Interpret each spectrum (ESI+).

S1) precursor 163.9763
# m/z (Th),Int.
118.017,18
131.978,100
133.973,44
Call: Reads as inorganic or metal-containing ion. This scan alone may not settle the call. tR 971 s.

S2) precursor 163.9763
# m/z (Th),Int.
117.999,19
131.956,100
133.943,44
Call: Reads as inorganic or metal-containing ion. This scan alone may not settle the call. tR 972 s.

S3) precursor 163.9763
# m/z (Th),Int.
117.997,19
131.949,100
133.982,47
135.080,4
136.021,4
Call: Reads as inorganic or metal-containing ion. This scan alone may not settle the call. tR 973 s.

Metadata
Source: Homo sapiens
Instrument: LTQ Orbitrap Velos (Thermo Scientific)
Material: maternal plasma
Dataset: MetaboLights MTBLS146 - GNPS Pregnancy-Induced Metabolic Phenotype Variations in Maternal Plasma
